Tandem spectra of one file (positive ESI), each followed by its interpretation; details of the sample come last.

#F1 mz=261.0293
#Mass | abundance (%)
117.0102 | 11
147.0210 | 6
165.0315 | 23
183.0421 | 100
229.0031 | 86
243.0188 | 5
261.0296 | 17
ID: Reads as metal adduct ion. (p = 0.72). RT = 146 s

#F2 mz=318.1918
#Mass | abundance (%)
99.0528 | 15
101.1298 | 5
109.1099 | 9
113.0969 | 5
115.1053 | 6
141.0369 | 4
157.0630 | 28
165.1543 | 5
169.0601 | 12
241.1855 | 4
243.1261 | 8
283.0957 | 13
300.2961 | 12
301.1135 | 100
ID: Ion formula C15H28NO6+; adduct and structure open. A better scan would help confirm this. Some main peaks are unassigned, so the spectrum may be mixed. RT = 105 s

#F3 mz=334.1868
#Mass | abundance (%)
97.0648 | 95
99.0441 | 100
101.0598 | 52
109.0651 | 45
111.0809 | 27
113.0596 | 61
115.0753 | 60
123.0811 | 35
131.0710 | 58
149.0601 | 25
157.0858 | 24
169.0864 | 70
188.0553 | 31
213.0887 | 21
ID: Ion formula C15H28NO7+; adduct and structure open. A better scan would help confirm this. (p = 0.95). RT = 127 s.
Peak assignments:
- 188.0553 C7H10NO5+
- 169.0864 C9H13O3+
- 157.0858 C8H13O3+
- 149.0601 C9H9O2+
- 131.0710 C6H11O3+
- 123.0811 C8H11O+
- 115.0753 C6H11O2+
- 113.0596 C6H9O2+
- 111.0809 C7H11O+
- 109.0651 C7H9O+
- 101.0598 C5H9O2+
- 99.0441 C5H7O2+
- 97.0648 C6H9O+

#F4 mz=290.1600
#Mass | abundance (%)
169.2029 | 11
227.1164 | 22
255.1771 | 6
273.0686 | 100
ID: Ion formula C13H24NO6+; adduct and structure open. A better scan would help confirm this. Some main peaks are unassigned, so the spectrum may be mixed. RT = 86 s

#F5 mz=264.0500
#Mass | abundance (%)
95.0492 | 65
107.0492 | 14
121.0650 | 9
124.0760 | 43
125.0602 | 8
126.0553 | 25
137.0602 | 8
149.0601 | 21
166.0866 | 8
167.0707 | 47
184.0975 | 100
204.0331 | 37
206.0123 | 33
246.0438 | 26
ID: Small ions: 137.0602 C8H9O2+, 126.0553 C6H8NO2+, 125.0602 C7H9O2+, 124.0760 C7H10NO+, 121.0650 C8H9O+, 107.0492 C7H7O+, 95.0492 C6H7O+. RT = 174 s

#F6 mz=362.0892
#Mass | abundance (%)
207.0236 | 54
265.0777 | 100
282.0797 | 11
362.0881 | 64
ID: Likely topiramate, CC1(C)OC2COC3(COS(N)(=O)=O)OC(C)(C)OC3C2O1 or a close isomer (C12H21NO8S, [M+Na]+). Likely class: Dioxolopyrans. A better scan would help confirm this. (p = 0.87). RT = 171 s.
Structure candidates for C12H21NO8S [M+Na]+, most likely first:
- 87% topiramate, CC1(C)OC2COC3(COS(N)(=O)=O)OC(C)(C)OC3C2O1
- 13% other

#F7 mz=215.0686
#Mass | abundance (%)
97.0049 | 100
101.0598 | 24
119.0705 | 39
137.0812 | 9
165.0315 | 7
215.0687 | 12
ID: Tentative composition C6H16O6P+. Likely class: Organic phosphonic acids and derivatives. (p = 0.68). RT = 139 s.
Peak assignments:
- 215.0687 C6H16O6P+ (precursor)
- 165.0315 C5H10O4P+
- 119.0705 C5H11O3+
- 101.0598 C5H9O2+
- 97.0049 CH6O3P+

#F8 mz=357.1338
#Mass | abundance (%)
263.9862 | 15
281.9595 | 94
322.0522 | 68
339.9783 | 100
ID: Ion formula C12H25N2O8S+; adduct and structure open. A better scan would help confirm this. Some main peaks are unassigned, so the spectrum may be mixed. RT = 177 s

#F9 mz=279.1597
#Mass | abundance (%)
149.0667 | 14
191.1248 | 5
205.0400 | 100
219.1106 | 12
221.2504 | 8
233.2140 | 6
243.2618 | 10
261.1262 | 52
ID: Ion formula C16H23O4+; adduct and structure open. A better scan would help confirm this. Some main peaks are unassigned, so the spectrum may be mixed. RT = 96 s

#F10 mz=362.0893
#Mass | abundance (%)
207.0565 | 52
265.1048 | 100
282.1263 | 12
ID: Likely topiramate, CC1(C)OC2COC3(COS(N)(=O)=O)OC(C)(C)OC3C2O1 or a close isomer (C12H21NO8S, [M+Na]+). (p = 0.76). RT = 162 s.
Structure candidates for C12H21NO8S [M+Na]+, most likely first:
- 26% topiramate, CC1(C)OC2COC3(COS(N)(=O)=O)OC(C)(C)OC3C2O1
- 74% other
Peak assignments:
- 265.1048 C12H18NaO5+

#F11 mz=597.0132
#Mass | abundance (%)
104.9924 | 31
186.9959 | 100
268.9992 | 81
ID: Probably not a sample metabolite as such: salt cluster ion, C14H21O14Na8+. (p = 0.94). RT = 168 s

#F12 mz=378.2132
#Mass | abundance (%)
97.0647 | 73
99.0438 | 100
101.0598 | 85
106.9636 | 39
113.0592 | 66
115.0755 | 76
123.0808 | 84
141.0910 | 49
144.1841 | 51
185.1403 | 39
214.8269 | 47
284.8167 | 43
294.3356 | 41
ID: Tentative composition C17H32NO8+. A better scan would help confirm this. (p = 0.72). RT = 121 s.
Peak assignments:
- 141.0910 C8H13O2+
- 123.0808 C8H11O+
- 115.0755 C6H11O2+
- 113.0592 C6H9O2+
- 101.0598 C5H9O2+
- 99.0438 C5H7O2+
- 97.0647 C6H9O+

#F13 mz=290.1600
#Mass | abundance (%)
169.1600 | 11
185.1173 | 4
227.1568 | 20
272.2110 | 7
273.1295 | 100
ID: Ion formula C13H24NO6+; adduct and structure open. A better scan would help confirm this. RT = 98 s

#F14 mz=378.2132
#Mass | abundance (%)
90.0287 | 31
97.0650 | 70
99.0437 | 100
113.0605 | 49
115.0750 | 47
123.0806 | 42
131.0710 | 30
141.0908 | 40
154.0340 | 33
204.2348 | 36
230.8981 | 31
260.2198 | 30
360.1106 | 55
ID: Tentative composition C18H28N5O4+. A better scan would help confirm this. (p = 0.73). RT = 107 s.
Peak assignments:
- 141.0908 C8H13O2+
- 131.0710 C6H11O3+
- 123.0806 C8H11O+
- 115.0750 C6H11O2+
- 113.0605 C6H9O2+
- 99.0437 C5H7O2+
- 97.0650 C6H9O+

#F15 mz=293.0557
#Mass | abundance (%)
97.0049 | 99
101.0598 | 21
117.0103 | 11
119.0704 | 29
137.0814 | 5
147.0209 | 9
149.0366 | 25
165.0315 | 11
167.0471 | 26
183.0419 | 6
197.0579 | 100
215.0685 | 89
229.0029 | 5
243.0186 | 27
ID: Ranked ion formulas (unconfirmed): C7H19O8P2+ 0.31; C12H15NaO5P+ 0.08. Small ions: 119.0704 C5H11O3+, 101.0598 C5H9O2+. RT = 145 s

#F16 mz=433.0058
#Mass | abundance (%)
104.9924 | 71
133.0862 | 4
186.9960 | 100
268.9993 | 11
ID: Probably not a sample metabolite as such: salt cluster ion, C10H15O10Na6+. (p = 0.87). RT = 153 s

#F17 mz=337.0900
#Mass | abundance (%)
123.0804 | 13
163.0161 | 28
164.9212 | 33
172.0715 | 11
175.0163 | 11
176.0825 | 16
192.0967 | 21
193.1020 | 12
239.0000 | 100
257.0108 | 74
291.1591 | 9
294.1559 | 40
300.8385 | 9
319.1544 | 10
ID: Small ions: 123.0804 C8H11O+. RT = 134 s

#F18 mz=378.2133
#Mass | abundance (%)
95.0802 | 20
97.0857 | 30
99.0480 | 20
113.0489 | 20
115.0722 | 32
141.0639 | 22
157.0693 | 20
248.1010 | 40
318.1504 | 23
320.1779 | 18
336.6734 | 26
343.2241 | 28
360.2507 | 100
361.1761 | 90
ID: Tentative composition C17H32NO8+. A better scan would help confirm this. RT = 97 s

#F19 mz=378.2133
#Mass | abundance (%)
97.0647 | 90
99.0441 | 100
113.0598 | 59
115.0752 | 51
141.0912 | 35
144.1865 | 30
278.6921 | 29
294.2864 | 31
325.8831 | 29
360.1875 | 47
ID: Tentative composition C17H32NO8+. A better scan would help confirm this. (p = 0.72). RT = 96 s.
Peak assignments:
- 141.0912 C8H13O2+
- 115.0752 C6H11O2+
- 113.0598 C6H9O2+
- 99.0441 C5H7O2+
- 97.0647 C6H9O+

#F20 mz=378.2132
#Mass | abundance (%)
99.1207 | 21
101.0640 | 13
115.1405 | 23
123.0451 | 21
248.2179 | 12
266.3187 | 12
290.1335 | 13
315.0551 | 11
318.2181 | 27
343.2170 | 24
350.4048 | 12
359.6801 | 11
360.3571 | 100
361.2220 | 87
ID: Tentative composition C17H32NO8+. A better scan would help confirm this. Some main peaks are unassigned, so the spectrum may be mixed. RT = 122 s

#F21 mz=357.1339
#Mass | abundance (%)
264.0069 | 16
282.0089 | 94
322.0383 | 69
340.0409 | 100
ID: Ion formula C12H25N2O8S+; adduct and structure open. A better scan would help confirm this. Some main peaks are unassigned, so the spectrum may be mixed. RT = 168 s

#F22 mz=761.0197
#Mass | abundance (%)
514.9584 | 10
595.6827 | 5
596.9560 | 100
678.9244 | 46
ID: Probably not a sample metabolite as such: salt cluster ion, C18H27O18Na10+. A better scan would help confirm this. (p = 0.84). RT = 164 s

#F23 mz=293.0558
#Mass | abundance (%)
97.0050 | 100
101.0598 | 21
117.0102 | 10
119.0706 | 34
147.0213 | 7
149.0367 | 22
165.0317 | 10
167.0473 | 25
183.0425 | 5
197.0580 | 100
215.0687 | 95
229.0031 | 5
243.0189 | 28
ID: Ranked ion formulas (unconfirmed): C7H19O8P2+ 0.40; C13H15ClNaO4+ 0.10. Small ions: 119.0706 C5H11O3+, 101.0598 C5H9O2+. RT = 137 s

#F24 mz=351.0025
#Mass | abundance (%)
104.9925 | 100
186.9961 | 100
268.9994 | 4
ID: Probably not a sample metabolite as such: salt cluster ion, C8H12O8Na5+. (p = 0.97). RT = 165 s

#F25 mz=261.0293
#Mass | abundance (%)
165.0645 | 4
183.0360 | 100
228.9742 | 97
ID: Reads as metal adduct ion. A better scan would help confirm this. (p = 0.71). RT = 146 s

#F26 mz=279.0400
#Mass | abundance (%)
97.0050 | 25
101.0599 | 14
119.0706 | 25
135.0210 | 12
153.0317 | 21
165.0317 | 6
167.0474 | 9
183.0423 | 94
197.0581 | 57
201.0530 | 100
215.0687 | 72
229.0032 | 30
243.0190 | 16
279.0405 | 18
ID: Ranked ion formulas (unconfirmed): C6H17O8P2+ 0.60. The first would be C6H16O8P2 as [M+H]+. Assuming C6H17O8P2+: main product ions: 243.0190 C6H13O6P2+, 229.0032 C5H11O6P2+, 197.0581 C6H14O5P+, 183.0423 C5H12O5P+, 167.0474 C5H12O4P+, 165.0317 C5H10O4P+, 153.0317 C4H10O4P+, 135.0210 C4H8O3P+, 119.0706 C5H11O3+, 101.0599 C5H9O2+, 97.0050 CH6O3P+. Precursor loses 2 H2O to 243.0190. RT = 132 s

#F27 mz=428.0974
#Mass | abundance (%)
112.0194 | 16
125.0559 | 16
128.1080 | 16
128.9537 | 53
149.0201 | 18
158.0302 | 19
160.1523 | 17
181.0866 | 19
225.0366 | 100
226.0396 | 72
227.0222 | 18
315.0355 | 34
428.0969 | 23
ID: Tentative composition C21H23BrN3O2+. A better scan would help confirm this. RT = 150 s

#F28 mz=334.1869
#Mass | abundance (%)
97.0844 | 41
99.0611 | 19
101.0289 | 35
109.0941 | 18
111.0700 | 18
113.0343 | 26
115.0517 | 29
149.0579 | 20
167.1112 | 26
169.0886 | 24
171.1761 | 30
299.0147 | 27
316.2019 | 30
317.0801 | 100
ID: Tentative composition C15H28NO7+. A better scan would help confirm this. Some main peaks are unassigned, so the spectrum may be mixed. RT = 116 s

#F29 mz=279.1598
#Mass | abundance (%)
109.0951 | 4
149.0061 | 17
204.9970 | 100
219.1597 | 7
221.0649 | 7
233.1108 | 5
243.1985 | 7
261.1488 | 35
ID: Ion formula C16H23O4+; adduct and structure open. A better scan would help confirm this. Some main peaks are unassigned, so the spectrum may be mixed. RT = 110 s

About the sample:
MS platform: LTQ Velos ETD
Study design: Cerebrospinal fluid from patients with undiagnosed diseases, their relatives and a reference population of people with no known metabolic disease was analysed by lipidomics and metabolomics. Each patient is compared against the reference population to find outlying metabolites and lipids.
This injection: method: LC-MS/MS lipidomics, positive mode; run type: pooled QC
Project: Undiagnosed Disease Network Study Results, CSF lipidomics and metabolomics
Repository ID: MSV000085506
